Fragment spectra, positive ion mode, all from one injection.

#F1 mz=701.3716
701.3696,100% (precursor); 539.3188,28% (C27H48NaO9+); 540.3223,8%; 387.2149,4% (C21H32NaO5+); 391.2082,3% (C20H32NaO6+); 389.2621,3%; 699.4431,3%; 337.1044,3%; 338.1163,3%; 347.0871,2%; 369.2239,2% (C18H34NaO6+); 163.1148,2%; 184.0737,2%; 683.4310,2%; 129.0714,2%; 385.2281,2%; 125.0919,2%; 109.0993,2%; 587.3608,2% (C27H55O13+); 698.4016,2%; 421.1408,2%; 383.2411,2%; 541.3126,2%; 699.4889,2%; 191.1445,2%; 461.2704,2% (C21H42NaO9+); 399.2557,2%; 151.1058,1%; 153.0910,1% (C9H13O2+); 196.0886,1%; 289.0904,1%; 403.2261,1%; 185.0433,1% (C8H9O5+); 335.2257,1%; 309.1666,1% (C15H26NaO5+); 385.1968,1%
Call: Best ion formula, uncertain: C33H58NaO14+. Eluted at 320 s.

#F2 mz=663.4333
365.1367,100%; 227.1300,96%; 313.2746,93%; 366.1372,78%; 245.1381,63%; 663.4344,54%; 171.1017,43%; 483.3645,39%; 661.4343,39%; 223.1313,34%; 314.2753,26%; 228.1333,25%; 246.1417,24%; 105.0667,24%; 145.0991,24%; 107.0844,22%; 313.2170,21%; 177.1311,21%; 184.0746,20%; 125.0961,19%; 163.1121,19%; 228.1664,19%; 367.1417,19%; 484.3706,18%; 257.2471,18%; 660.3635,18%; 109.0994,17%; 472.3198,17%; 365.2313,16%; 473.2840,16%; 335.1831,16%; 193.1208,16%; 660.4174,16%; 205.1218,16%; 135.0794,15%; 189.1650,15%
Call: Small ions: 163.1121 C11H15O+. Eluted at 357 s.

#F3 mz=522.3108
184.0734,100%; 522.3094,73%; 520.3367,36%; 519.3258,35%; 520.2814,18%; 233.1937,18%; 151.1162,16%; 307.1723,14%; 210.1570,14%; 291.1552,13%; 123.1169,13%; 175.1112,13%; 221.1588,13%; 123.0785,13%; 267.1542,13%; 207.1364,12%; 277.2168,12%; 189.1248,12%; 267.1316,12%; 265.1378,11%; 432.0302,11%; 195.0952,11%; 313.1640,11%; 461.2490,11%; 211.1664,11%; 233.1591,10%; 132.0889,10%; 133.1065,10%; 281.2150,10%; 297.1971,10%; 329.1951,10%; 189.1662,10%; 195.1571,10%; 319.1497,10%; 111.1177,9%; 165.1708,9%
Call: Small ions: 123.1169 C9H15+, 111.1177 C8H15+. Eluted at 338 s.

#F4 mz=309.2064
165.0903,100% (C10H13O2+); 193.1218,22% (C12H17O2+); 109.0276,20% (C6H5O2+); 167.1025,15%; 108.0237,13%; 194.1263,13%; 115.0526,13%; 123.0471,12%; 166.0955,10%; 153.0707,9% (C12H9+); 145.0648,8% (C10H9O+); 151.1187,8%; 191.1336,8%; 195.0987,8%; 247.7365,8%; 263.0899,8%; 97.0276,8% (C5H5O2+); 177.1215,8%; 95.0129,8% (C5H3O2+); 151.1358,8%; 154.0736,8%; 95.0846,7% (C7H11+); 103.0611,7%; 104.0993,7%; 178.1263,7%; 135.0904,7%; 105.0367,7%; 160.0591,7%; 179.1227,7%; 133.1027,7%; 150.0865,7%; 74.9901,7%; 181.1083,7%; 291.2048,7%; 86.0479,6%; 129.0692,6% (C10H9+)
Call: Best ion formula, uncertain: C18H29O4+. Eluted at 338 s.

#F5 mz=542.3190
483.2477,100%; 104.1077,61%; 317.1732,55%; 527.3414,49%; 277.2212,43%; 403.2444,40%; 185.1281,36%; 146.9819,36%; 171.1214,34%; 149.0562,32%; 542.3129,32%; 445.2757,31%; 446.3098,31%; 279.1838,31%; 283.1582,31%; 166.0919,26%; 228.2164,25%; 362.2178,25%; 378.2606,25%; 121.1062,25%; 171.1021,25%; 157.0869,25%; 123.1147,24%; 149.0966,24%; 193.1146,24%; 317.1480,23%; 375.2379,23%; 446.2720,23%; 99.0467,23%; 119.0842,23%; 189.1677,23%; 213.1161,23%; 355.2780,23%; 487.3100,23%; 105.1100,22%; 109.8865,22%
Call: Best ion formula, uncertain: C26H50NNaO7P+. This scan alone may not settle the call. Eluted at 326 s.

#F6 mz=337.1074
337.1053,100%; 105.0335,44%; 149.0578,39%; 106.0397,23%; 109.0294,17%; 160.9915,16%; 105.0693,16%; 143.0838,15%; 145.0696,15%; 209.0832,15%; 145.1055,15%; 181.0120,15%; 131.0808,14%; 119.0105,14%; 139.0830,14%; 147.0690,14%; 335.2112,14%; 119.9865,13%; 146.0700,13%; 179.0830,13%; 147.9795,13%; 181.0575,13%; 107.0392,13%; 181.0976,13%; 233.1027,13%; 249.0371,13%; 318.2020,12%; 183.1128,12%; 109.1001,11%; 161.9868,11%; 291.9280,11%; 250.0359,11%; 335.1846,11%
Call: Small ions: 131.0808 C5H11N2O2+, 106.0397 C5H4N3+, 105.0693 C8H9+. Eluted at 318 s.

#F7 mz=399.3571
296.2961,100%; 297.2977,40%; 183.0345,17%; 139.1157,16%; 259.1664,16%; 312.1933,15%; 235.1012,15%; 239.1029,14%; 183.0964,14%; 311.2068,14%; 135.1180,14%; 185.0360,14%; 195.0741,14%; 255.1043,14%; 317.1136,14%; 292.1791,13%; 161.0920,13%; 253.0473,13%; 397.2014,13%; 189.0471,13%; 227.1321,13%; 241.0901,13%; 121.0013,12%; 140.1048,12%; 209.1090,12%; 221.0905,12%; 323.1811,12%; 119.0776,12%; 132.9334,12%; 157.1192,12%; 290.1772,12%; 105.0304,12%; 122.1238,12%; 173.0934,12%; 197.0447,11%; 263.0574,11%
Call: C23H47N2O3+; most likely C23H46N2O3 as [M+H]+. No structure assigned. Much of the strong signal is not assigned to this ion. Eluted at 332 s.

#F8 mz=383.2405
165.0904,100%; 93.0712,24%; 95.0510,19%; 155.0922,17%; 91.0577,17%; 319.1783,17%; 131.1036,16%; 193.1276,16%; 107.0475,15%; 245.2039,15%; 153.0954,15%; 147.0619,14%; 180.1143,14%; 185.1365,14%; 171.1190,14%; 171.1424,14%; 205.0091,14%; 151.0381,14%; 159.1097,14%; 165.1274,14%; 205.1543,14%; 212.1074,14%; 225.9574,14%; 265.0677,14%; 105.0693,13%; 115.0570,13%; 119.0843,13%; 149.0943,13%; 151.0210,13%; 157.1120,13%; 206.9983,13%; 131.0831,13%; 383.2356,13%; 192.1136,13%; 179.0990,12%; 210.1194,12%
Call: Small ions: 155.0922 C6H11N4O+, 105.0693 C8H9+. Eluted at 317 s.

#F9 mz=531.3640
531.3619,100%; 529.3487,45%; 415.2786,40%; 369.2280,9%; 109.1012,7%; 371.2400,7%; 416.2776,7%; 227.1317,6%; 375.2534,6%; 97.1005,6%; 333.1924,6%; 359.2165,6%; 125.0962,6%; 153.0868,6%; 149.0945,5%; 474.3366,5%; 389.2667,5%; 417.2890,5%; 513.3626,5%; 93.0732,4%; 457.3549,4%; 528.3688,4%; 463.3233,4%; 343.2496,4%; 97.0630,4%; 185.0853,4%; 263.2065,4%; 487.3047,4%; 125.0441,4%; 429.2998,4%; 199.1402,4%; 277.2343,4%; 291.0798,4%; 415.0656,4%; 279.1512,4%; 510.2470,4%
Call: Formula candidates: C27H51N2O8+ (80% of fragment height). Small ions: 109.1012 C8H13+, 97.1005 C7H13+. Eluted at 359 s.

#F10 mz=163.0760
105.0339,100% (C7H5O+ loss of C3H6O); 70.3679,10%; 69.4585,9%; 106.0351,9%; 86.0940,8%; 74.8077,6%; 101.7312,6%
Call: Best ion formula, uncertain: C10H11O2+. Eluted at 350 s.
Ranked candidates for C10H10O2 [M+H]+: Allyl benzoate, C=CCOC(=O)c1ccccc1 (35%) | Benzoylacetone, CC(=O)CC(=O)c1ccccc1 (3%) | none of these (62%)

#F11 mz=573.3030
313.2723,100% (C19H37O3+); 314.2784,35%; 275.1239,13% (C9H24O7P+); 155.0080,12%; 98.9841,12% (H4O4P+); 571.3957,11%; 107.0855,11% (C8H11+); 359.1852,11%; 227.1246,9%; 361.1970,9% (C14H34O8P+); 121.0998,8%; 227.1603,8%; 571.3456,7%; 211.0919,7%; 291.1925,7%; 571.4516,7%; 191.1060,6% (C12H15O2+); 419.2203,6%; 315.2776,6%; 363.2099,6%; 292.1896,6%; 513.3599,6%; 257.1475,6%; 307.1880,6%; 553.3187,6%; 155.1106,5%; 570.3579,5%; 319.1548,5%; 201.0960,5%; 110.1076,5%; 137.1364,5%; 275.1568,5%; 417.2386,5%; 419.2657,5% (C21H39O8+); 331.1853,5%; 529.3672,5%
Call: A weak lead: LPI 16:0, C25H49O12P, [M+H]+. This scan alone may not settle the call. Eluted at 330 s.

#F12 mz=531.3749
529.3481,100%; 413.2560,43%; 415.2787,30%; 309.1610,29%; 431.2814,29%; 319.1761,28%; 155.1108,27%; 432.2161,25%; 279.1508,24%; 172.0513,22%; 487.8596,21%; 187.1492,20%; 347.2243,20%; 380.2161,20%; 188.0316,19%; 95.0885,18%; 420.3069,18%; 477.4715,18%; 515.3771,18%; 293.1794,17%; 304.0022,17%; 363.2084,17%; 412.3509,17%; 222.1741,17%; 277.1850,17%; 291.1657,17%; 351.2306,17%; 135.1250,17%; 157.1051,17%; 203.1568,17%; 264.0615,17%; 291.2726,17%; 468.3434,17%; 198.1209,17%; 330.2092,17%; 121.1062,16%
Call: No confident match or formula. Eluted at 346 s.

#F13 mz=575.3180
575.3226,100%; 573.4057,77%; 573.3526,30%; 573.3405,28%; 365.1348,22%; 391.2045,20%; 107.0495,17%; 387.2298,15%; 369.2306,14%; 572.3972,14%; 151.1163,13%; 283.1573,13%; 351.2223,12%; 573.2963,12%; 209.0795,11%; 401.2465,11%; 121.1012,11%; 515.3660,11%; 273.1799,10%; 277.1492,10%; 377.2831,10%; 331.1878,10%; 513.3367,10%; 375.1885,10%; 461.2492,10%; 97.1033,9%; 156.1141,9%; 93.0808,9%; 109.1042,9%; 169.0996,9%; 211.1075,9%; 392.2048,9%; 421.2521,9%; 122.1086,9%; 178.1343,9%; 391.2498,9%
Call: Small ions: 121.1012 C9H13+, 107.0495 C7H7O+. Eluted at 357 s.

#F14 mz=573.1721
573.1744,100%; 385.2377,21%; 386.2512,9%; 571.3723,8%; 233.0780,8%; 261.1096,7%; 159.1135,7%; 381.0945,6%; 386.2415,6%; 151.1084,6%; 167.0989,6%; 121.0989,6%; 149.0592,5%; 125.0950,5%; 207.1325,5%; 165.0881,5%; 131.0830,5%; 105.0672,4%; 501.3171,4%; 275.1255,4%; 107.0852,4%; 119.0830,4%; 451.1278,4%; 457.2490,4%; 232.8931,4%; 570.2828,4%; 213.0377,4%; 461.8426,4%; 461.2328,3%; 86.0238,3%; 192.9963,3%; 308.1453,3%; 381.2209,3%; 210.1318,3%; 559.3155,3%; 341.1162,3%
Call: Small ions: 107.0852 C8H11+, 86.0238 C3H4NO2+. Eluted at 347 s.

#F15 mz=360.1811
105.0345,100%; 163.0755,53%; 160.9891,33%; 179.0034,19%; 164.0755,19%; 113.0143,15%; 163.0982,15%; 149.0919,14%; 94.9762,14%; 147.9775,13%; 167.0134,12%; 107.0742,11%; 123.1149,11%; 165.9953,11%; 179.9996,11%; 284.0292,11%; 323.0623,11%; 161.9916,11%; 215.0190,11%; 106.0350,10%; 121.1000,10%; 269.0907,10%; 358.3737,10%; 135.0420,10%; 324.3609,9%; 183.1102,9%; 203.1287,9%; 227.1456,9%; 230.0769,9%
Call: C20H26NO5+; most likely C20H25NO5 as [M+H]+. No structure assigned. Eluted at 355 s.

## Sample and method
Organism listed for the study: Homo sapiens
Mass spectrometer: maXis
Preparation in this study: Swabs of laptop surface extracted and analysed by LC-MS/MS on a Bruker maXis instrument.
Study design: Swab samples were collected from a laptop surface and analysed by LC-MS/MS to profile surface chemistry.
Setting: laptop surface
Material: laptop surface swab
Dataset: laptop v3
